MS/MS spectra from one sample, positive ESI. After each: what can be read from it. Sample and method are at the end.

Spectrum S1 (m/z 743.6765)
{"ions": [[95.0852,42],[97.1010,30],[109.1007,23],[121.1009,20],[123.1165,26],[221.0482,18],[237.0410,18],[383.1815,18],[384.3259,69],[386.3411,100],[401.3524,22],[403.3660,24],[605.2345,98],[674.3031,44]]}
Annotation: Best ion formula, uncertain: C49H88N2NaO+. A better scan would help confirm this. Confidence 0.88. Eluted at 1867 s.
Assigned peaks: 401.3524 C26H45N2O+; 386.3411 C26H44NO+; 384.3259 C26H42NO+; 123.1165 C9H15+; 121.1009 C9H13+; 109.1007 C8H13+; 97.1010 C7H13+; 95.0852 C7H11+

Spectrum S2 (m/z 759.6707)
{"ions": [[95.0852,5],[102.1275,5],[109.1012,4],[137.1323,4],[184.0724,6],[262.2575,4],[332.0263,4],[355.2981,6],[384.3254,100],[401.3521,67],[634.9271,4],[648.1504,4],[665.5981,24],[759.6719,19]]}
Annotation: Ranked ion formulas (unconfirmed): C44H92N2O5P+, score 0.20. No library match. Eluted at 1869 s.

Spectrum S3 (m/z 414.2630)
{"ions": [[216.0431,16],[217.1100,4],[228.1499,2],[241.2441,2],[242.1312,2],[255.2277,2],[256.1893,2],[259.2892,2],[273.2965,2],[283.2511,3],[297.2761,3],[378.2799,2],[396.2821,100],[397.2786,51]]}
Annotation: Composition C25H36NO4+; not identified further. A better scan would help confirm this. Some main peaks are unassigned, so the spectrum may be mixed. Eluted at 1862 s.

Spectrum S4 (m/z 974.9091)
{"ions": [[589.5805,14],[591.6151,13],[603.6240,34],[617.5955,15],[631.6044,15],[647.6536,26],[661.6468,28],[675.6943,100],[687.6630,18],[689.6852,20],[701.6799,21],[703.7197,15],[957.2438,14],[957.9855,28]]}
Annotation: Best ion formula, uncertain: C62H120NO6+. Eluted at 1848 s.

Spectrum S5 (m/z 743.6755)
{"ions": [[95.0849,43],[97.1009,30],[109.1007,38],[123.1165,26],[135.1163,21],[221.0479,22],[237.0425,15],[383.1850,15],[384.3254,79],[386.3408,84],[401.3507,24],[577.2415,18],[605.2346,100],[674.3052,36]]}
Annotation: Fragments with one fitting formula: 135.1163 C10H15+, 123.1165 C9H15+, 109.1007 C8H13+, 97.1009 C7H13+, 95.0849 C7H11+. No confident formula. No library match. Eluted at 1877 s.

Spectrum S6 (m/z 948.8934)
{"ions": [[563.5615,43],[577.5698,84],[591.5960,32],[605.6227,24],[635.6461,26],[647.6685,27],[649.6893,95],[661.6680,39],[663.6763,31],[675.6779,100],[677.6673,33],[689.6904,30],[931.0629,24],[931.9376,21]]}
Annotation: Best ion formula, uncertain: C60H118NO6+. Eluted at 1855 s.

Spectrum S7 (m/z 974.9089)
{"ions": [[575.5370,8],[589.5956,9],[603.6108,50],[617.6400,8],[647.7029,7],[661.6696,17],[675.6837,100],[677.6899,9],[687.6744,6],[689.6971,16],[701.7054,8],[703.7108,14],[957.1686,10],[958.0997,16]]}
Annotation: Best ion formula, uncertain: C62H120NO6+. Eluted at 1857 s.

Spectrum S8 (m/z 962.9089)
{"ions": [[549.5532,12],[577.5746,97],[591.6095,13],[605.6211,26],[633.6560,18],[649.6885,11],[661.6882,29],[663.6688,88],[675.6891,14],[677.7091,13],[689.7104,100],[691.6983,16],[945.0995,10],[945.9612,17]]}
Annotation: Best ion formula, uncertain: C61H120NO6+. Eluted at 1883 s.

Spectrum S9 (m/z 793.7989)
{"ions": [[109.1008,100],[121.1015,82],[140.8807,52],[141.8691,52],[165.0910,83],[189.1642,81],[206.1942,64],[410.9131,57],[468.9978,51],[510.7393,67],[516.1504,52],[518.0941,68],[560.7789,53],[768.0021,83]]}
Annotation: Best ion formula, uncertain: C52H105O4+. A better scan would help confirm this. Eluted at 1848 s.

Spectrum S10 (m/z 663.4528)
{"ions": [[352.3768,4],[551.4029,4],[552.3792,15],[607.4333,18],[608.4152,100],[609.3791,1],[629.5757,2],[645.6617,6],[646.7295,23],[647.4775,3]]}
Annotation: Composition C42H64O4P+; not identified further. A better scan would help confirm this. Eluted at 1863 s.

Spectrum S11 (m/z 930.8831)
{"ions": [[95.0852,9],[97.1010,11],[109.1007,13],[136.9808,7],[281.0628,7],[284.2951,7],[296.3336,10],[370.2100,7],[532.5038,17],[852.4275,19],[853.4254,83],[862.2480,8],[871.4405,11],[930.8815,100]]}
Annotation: Best ion formula, uncertain: C60H116NO5+. A better scan would help confirm this. Eluted at 1860 s.

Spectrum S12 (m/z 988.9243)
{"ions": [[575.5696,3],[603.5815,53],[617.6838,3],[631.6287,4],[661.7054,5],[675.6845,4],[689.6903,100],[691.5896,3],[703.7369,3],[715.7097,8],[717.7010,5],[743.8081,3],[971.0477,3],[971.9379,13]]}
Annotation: Composition C63H122NO6+; not identified further. A better scan would help confirm this. Eluted at 1882 s.

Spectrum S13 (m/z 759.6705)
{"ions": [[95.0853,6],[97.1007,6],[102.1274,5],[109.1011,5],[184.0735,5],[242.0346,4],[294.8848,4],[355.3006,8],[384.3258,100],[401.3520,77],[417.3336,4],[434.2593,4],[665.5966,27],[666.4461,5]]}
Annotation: Fragments with one fitting formula: 102.1274 C6H16N+, 97.1007 C7H13+, 95.0853 C7H11+. No confident formula. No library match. Eluted at 1849 s.

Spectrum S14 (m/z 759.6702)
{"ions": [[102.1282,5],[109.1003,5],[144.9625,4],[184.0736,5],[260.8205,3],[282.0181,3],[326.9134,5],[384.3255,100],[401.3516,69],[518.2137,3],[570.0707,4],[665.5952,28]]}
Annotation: Ranked ion formulas (unconfirmed): C46H87N4O4+, score 0.12. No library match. Eluted at 1879 s.

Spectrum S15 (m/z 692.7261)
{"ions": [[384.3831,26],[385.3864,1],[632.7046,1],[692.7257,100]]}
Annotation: Best ion formula, uncertain: C46H94NO2+. Confidence 0.89. Eluted at 1878 s.
Assigned peaks: 692.7257 C46H94NO2+ (precursor); 384.3831 C24H50NO2+
Structure candidates, most likely first: 0.06 tetracosyl docos-13-enoate, CCCCCCCCC=CCCCCCCCCCCCC(=O)OCCCCCCCCCCCCCCCCCCCCCCCC as [M+NH4]+; 0.04 2-[di(docosyl)amino]acetic acid, CCCCCCCCCCCCCCCCCCCCCCN(CCCCCCCCCCCCCCCCCCCCCC)CC(=O)O as [M+H]+; 0.90 other

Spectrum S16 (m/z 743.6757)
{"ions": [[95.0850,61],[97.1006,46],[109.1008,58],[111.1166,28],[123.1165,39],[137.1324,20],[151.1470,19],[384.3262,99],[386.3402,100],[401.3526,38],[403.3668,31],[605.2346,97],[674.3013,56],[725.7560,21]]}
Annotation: Fragments with one fitting formula: 137.1324 C10H17+, 123.1165 C9H15+, 111.1166 C8H15+, 109.1008 C8H13+, 97.1006 C7H13+, 95.0850 C7H11+. No confident formula. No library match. Eluted at 1847 s.

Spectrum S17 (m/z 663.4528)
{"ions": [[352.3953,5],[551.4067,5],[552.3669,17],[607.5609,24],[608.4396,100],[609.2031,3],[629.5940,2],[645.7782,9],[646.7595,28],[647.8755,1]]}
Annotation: Composition C42H64O4P+; not identified further. A better scan would help confirm this. Eluted at 1853 s.

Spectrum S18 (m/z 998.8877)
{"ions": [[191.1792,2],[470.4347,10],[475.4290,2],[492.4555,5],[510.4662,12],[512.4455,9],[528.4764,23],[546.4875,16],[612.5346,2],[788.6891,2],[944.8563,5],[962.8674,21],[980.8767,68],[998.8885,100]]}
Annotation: Precursor loses H2O to 980.8767, 2 H2O to 962.8674. No confident formula. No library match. Eluted at 1886 s.

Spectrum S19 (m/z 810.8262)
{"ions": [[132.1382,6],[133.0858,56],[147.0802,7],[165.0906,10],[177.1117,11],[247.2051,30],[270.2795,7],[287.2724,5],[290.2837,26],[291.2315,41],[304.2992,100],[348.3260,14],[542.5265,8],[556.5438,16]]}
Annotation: Best ion formula, uncertain: C52H108NO4+. This ion alone may not settle the call. Confidence 0.51. Eluted at 1850 s.
Assigned peaks: 348.3260 C23H42NO+; 304.2992 C21H38N+; 290.2837 C20H36N+; 287.2724 C21H35+; 270.2795 C17H36NO+; 247.2051 C17H27O+; 132.1382 C7H18NO+

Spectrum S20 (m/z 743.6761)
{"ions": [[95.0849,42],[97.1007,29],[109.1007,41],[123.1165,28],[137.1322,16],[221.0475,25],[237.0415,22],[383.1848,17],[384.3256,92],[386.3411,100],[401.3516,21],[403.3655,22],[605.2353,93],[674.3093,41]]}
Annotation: Best ion formula, uncertain: C49H88N2NaO+. A better scan would help confirm this. Confidence 0.67. Eluted at 1857 s.
Assigned peaks: 403.3655 C24H48N2NaO+; 401.3516 C26H45N2O+; 386.3411 C26H44NO+; 384.3256 C26H42NO+; 137.1322 C10H17+; 123.1165 C9H15+; 109.1007 C8H13+; 97.1007 C7H13+; 95.0849 C7H11+

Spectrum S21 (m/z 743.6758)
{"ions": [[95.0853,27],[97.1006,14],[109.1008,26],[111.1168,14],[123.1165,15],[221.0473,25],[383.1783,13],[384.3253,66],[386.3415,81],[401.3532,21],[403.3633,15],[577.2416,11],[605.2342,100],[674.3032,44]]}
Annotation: Fragments with one fitting formula: 123.1165 C9H15+, 111.1168 C8H15+, 109.1008 C8H13+, 97.1006 C7H13+, 95.0853 C7H11+. No confident formula. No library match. Eluted at 1887 s.

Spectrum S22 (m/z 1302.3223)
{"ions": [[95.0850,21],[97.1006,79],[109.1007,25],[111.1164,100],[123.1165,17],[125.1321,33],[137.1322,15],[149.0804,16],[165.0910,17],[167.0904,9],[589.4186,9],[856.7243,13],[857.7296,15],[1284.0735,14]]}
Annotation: Fragments with one fitting formula: 165.0910 C10H13O2+, 137.1322 C10H17+, 125.1321 C9H17+, 123.1165 C9H15+, 111.1164 C8H15+, 109.1007 C8H13+, 97.1006 C7H13+, 95.0850 C7H11+. No confident formula. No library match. Eluted at 1868 s.

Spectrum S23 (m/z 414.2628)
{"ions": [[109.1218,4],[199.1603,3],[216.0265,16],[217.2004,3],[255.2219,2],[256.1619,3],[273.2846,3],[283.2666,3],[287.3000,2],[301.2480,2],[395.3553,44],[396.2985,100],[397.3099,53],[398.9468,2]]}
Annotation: Composition C25H36NO4+; not identified further. A better scan would help confirm this. Some main peaks are unassigned, so the spectrum may be mixed. Eluted at 1852 s.

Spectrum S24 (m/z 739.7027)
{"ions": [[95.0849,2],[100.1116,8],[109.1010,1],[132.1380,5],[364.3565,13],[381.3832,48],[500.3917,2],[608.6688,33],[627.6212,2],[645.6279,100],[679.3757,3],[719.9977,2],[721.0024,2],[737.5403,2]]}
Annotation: Fragments with one fitting formula: 100.1116 C6H14N+. Ranked ion formulas (unconfirmed): C49H91N2O2+, score 0.49. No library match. Eluted at 1888 s.

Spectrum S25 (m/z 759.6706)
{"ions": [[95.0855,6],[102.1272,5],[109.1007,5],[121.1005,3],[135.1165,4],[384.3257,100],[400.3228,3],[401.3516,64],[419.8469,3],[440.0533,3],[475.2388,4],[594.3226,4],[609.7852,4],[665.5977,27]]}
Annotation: Fragments with one fitting formula: 95.0855 C7H11+. Ranked ion formulas (unconfirmed): C44H92N2O5P+, score 0.16; C46H87N4O4+, score 0.08. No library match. Eluted at 1859 s.

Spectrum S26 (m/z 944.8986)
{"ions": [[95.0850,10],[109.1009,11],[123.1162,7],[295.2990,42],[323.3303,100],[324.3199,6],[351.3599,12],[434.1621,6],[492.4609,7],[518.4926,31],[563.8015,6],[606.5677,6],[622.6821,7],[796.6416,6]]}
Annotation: Best ion formula, uncertain: C61H118NO5+. Confidence 0.72. Eluted at 1888 s.
Assigned peaks: 622.6821 C42H88NO+; 518.4926 C34H64NO2+; 351.3599 C24H47O+; 323.3303 C22H43O+; 295.2990 C20H39O+; 123.1162 C9H15+; 109.1009 C8H13+; 95.0850 C7H11+

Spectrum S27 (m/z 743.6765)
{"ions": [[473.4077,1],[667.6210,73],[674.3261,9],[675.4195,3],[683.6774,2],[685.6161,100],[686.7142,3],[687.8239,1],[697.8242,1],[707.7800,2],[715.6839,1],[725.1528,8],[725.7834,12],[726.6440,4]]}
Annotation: Composition C49H88N2NaO+; not identified further. A better scan would help confirm this. Eluted at 1868 s.

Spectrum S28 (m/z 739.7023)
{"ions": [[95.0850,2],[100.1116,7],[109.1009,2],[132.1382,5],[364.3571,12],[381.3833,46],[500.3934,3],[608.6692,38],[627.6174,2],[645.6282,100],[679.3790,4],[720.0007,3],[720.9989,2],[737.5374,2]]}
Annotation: Fragments with one fitting formula: 132.1382 C7H18NO+, 100.1116 C6H14N+. Ranked ion formulas (unconfirmed): C49H91N2O2+, score 0.20. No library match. Eluted at 1858 s.

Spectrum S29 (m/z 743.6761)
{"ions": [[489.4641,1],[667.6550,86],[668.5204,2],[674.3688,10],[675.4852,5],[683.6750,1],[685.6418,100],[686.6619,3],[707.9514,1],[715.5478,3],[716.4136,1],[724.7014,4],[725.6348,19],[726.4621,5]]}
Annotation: Best ion formula, uncertain: C49H88N2NaO+. A better scan would help confirm this. Eluted at 1857 s.

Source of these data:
Source given for the study: soil microbial community
MS platform: LTQ Orbitrap Velos Pro
Study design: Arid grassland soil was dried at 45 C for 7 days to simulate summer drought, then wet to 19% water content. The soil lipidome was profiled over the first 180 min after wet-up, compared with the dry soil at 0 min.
Sample: time: 180 min after wet-up; material: arid grassland soil; treatment: rewetting with water to 19% gravimetric water; method: LC-MS/MS positive mode, reversed-phase lipidomics
Dataset: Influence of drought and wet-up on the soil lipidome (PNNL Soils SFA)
